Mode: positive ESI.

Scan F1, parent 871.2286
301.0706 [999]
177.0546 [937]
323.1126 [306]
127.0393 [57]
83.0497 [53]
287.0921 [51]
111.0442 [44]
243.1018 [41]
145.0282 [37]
Fragments with one fitting formula: 127.0393 C6H7O3+, 83.0497 C5H7O+. No confident formula. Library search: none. Elutes at 6.3 min.

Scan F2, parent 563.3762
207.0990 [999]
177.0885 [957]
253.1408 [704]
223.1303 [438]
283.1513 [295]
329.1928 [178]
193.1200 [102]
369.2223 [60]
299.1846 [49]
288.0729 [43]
Tentative formulas, best first: C27H56NaO10+, score 0.66. If right, neutral C27H56O10, [M+Na]+. Under C27H56NaO10+: fragment formulas: 329.1928 C15H30NaO6+, 299.1846 C16H27O5+. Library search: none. Elutes at 6.3 min.

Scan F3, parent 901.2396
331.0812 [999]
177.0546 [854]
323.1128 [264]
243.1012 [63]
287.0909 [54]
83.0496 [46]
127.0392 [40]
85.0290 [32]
Best ion formula, uncertain: C42H45O22+. Elutes at 6.3 min.
Assigned peaks: 83.0496: C5H7O+ | 177.0546: C10H9O3+ | 243.1012: C15H15O3+ | 287.0909: C16H15O5+ | 323.1128: C16H19O7+ | 331.0812: C17H15O7+

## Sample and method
Organism or sample type: Celosia argentea
Instrument: Orbitrap Fusion
Study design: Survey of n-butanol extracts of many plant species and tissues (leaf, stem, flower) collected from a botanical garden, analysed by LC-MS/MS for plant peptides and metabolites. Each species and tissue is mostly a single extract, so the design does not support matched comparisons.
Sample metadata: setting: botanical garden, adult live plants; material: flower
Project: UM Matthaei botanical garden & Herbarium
